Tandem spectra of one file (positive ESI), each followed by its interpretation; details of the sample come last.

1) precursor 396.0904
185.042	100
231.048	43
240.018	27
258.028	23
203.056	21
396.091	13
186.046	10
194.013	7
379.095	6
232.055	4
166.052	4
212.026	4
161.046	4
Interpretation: Likely DIMBOA + O-Hex, COc1ccc2c(c1)OC(OC1OC(CO)C(O)C(O)C1O)C(=O)N2O or a close isomer (C15H19NO10, [M+Na]+). Class: Organooxygen compounds. Retention time: 2.2 min.
Assigned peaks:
185.042 C6H10NaO5+
203.056 C8H11O6+
231.048 C7H12NaO7+
396.091 C15H19NNaO10+ (precursor)
Ranked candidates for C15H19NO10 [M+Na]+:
DIMBOA + O-Hex, COc1ccc2c(c1)OC(OC1OC(CO)C(O)C(O)C1O)C(=O)N2O 0.72
other 0.28

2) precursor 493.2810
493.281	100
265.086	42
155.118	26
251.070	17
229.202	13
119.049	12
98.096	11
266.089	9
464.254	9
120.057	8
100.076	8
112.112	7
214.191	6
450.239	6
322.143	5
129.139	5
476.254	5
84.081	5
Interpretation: Tentatively O=C1C2c3cc(ccc3OC2c2ccc(O)cc2)C2CC(O)=NCCCN1CCCCNCCCN2 or a related isomer (C28H36N4O4, [M+H]+). Class: 2-arylbenzofuran flavonoids. Retention time: 2.2 min.
Assigned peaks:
84.081 C5H10N+
98.096 C6H12N+
100.076 C5H10NO+
112.112 C7H14N+
119.049 C8H7O+
120.057 C8H8O+•
129.139 C7H17N2+
155.118 C8H15N2O+
214.191 C11H24N3O+
229.202 C11H25N4O+
251.070 C16H11O3+
265.086 C17H13O3+
322.143 C20H20NO3+
450.239 C26H32N3O4+
464.254 C27H34N3O4+
476.254 C28H34N3O4+
493.281 C28H37N4O4+ (precursor)
Ranked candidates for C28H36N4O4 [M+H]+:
O=C1C2c3cc(ccc3OC2c2ccc(O)cc2)C2CC(O)=NCCCN1CCCCNCCCN2 0.35
O=C1CC2NCCCNCCCCN(CCCN1)C(=O)C=Cc1ccc(O)c(c1)Oc1ccc2cc1 0.12
O=C1CC2NCCCNCCCCN(CCCN1)C(=O)C1c3c(cccc32)OC1c1ccc(O)cc1 0.11
O=C1CC2NCCCCNCCCN(CCCN1)C(=O)C1c3cc2ccc3OC1c1ccc(O)cc1 0.06
other 0.36

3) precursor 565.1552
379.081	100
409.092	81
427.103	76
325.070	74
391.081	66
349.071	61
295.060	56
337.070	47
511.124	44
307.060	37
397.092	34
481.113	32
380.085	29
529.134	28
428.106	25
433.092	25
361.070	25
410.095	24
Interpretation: Composition C26H29O14+; not identified further. Class: Flavonoids. Retention time: 2.2 min.
Assigned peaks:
295.060 C17H11O5+
307.060 C18H11O5+
325.070 C18H13O6+
337.070 C19H13O6+
397.092 C21H17O8+
427.103 C22H19O9+
433.092 C24H17O8+
481.113 C25H21O10+
511.124 C26H23O11+
529.134 C26H25O12+

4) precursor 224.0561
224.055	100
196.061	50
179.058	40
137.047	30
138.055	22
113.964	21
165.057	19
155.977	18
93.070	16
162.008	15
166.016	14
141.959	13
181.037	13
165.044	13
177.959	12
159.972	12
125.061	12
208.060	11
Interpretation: Best ion formula, uncertain: C10H10NO5+. Retention time: 2.3 min.

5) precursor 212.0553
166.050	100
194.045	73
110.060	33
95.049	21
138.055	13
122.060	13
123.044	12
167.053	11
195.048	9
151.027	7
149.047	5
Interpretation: Likely DIMBOA, COc1ccc2c(c1)OC(O)C(=O)N2O (C9H9NO5, [M+H]+). Class: Benzoxazines. Retention time: 2.3 min.
Assigned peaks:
95.049 C6H7O+
110.060 C6H8NO+
122.060 C7H8NO+
123.044 C7H7O2+
138.055 C7H8NO2+
166.050 C8H8NO3+
194.045 C9H8NO4+
Ranked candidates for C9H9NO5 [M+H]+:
DIMBOA, COc1ccc2c(c1)OC(O)C(=O)N2O 0.79
other 0.21

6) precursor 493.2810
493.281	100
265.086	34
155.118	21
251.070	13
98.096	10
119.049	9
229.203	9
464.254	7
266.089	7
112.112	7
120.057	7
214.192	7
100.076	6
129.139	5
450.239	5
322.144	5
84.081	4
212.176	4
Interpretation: Tentatively O=C1C2c3cc(ccc3OC2c2ccc(O)cc2)C2CC(O)=NCCCN1CCCCNCCCN2 or a related isomer (C28H36N4O4, [M+H]+). Class: 2-arylbenzofuran flavonoids. Retention time: 2.3 min.
Assigned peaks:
84.081 C5H10N+
98.096 C6H12N+
100.076 C5H10NO+
112.112 C7H14N+
119.049 C8H7O+
120.057 C8H8O+•
129.139 C7H17N2+
155.118 C8H15N2O+
212.176 C11H22N3O+
214.192 C11H24N3O+
229.203 C11H25N4O+
251.070 C16H11O3+
265.086 C17H13O3+
322.144 C20H20NO3+
450.239 C26H32N3O4+
464.254 C27H34N3O4+
493.281 C28H37N4O4+ (precursor)
Ranked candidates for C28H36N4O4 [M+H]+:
O=C1C2c3cc(ccc3OC2c2ccc(O)cc2)C2CC(O)=NCCCN1CCCCNCCCN2 0.35
O=C1CC2NCCCNCCCCN(CCCN1)C(=O)C=Cc1ccc(O)c(c1)Oc1ccc2cc1 0.12
O=C1CC2NCCCNCCCCN(CCCN1)C(=O)C1c3c(cccc32)OC1c1ccc(O)cc1 0.11
O=C1CC2NCCCCNCCCN(CCCN1)C(=O)C1c3cc2ccc3OC1c1ccc(O)cc1 0.06
other 0.36

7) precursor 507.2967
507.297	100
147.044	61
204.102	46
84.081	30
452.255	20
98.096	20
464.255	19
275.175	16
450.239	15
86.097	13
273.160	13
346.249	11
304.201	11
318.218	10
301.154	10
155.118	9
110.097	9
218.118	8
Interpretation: Likely formula C29H38N4O4 ([M+H]+, ion C29H39N4O4+). Retention time: 2.4 min.
Assigned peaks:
84.081 C5H10N+
86.097 C5H12N+
98.096 C6H12N+
110.097 C7H12N+
147.044 C9H7O2+
155.118 C8H15N2O+
204.102 C12H14NO2+
218.118 C13H16NO2+
273.160 C16H21N2O2+
275.175 C16H23N2O2+
301.154 C17H21N2O3+
304.201 C17H26N3O2+
318.218 C18H28N3O2+
346.249 C20H32N3O2+
450.239 C26H32N3O4+
452.255 C26H34N3O4+
464.255 C27H34N3O4+
507.297 C29H39N4O4+ (precursor)

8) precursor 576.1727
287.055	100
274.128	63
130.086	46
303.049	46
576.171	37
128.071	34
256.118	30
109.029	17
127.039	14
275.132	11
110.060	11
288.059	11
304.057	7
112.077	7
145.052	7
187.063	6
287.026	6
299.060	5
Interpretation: Best ion formula, uncertain: C27H30NO13+. Retention time: 2.4 min.
Assigned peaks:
109.029 C6H5O2+
110.060 C6H8NO+
127.039 C6H7O3+
128.071 C6H10NO2+
130.086 C6H12NO2+
256.118 C12H18NO5+
274.128 C12H20NO6+
287.026 C7H11O12+
287.055 C15H11O6+
299.060 C9H15O11+
303.049 C15H11O7+
576.171 C27H30NO13+ (precursor)

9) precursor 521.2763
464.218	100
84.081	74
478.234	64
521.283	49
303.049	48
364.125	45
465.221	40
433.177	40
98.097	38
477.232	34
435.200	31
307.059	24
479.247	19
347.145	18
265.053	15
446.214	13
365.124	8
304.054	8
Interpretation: Likely formula C29H36N4O5 ([M+H]+, ion C29H37N4O5+). Retention time: 2.5 min.
Assigned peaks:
84.081 C5H10N+
98.097 C6H12N+
307.059 C18H11O5+
347.145 C26H19O+
365.124 C19H17N4O4+
433.177 C25H25N2O5+
464.218 C26H30N3O5+
478.234 C27H32N3O5+

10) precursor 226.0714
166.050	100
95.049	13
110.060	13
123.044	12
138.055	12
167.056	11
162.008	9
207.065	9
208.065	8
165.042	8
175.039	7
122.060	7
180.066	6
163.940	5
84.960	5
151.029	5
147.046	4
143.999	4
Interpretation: [M+H]+ of C10H11NO5; best candidate, uncertain: HDMBOA, COc1ccc2c(c1)OC(O)C(=O)N2OC. Retention time: 2.5 min.
Assigned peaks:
95.049 C6H7O+
110.060 C6H8NO+
122.060 C7H8NO+
123.044 C7H7O2+
138.055 C7H8NO2+
166.050 C8H8NO3+
180.066 C9H10NO3+
Ranked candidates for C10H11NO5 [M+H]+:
HDMBOA, COc1ccc2c(c1)OC(O)C(=O)N2OC 0.63
4-hydroxy-2,7-dimethoxy-1,4-benzoxazin-3-one, COc1ccc2c(c1)OC(OC)C(=O)N2O 0.04
COC(=O)C(=O)Nc1cc(OC)ccc1O (in silico) 0.03
other 0.30

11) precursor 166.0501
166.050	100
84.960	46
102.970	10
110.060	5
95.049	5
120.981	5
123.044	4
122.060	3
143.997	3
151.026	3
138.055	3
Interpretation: Composition C8H8NO3+; not identified further. May be an in-source fragment. Retention time: 2.5 min.

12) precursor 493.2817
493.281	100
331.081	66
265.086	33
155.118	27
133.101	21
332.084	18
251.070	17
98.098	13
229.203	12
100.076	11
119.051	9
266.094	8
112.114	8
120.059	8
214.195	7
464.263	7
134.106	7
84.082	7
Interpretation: Composition C28H37N4O4+; not identified further. A better scan would help confirm this. Retention time: 2.6 min.

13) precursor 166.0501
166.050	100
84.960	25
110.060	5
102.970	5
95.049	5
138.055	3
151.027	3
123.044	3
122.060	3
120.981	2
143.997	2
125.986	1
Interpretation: Composition C8H8NO3+; not identified further. May be an in-source fragment. Retention time: 2.7 min.

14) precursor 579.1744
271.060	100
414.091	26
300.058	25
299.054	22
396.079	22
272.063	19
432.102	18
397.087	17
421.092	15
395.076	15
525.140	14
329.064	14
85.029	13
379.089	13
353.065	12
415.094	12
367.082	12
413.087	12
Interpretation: Best ion formula, uncertain: C27H31O14+. A better scan would help confirm this. Retention time: 2.7 min.
Assigned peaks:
85.029 C4H5O2+
271.060 C15H11O5+
299.054 C16H11O6+
329.064 C17H13O7+
353.065 C19H13O7+
367.082 C20H15O7+
379.089 C14H19O12+
413.087 C21H17O9+
525.140 C27H25O11+
Ranked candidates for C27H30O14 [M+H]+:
Rhoifolin, CC1OC(OC2C(Oc3cc(O)c4c(=O)cc(-c5ccc(O)cc5)oc4c3)OC(CO)C(O)C2O)C(O)C(O)C1O 0.10
CC1OC(OC2OC(COc3cc(O)c4c(=O)cc(-c5ccc(O)cc5)oc4c3)C(O)C(O)C2O)C(O)C(O)C1O 0.04
Cc1c(OC2OC(CO)C(O)C(O)C2OC2OC(C)C(O)C(O)C2O)cc2c(c1O)C(=O)c1ccc(O)cc1C2=O 0.03
other 0.83

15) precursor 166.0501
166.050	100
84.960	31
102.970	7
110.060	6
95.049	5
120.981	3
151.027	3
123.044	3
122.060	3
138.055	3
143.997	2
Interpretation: Reads as calcium adduct ion (CaC2H12N3O3+). Retention time: 2.7 min.

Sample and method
Species: Zea mays with Bacillus subtilis
Instrument: Q-Exactive
Preparation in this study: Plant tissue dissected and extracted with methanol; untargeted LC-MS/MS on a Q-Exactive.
Treatment: Bacillus subtilis inoculation
Material: corn plant tissue
Extract: methanol
Title: Corn-Bacillus Interaction V
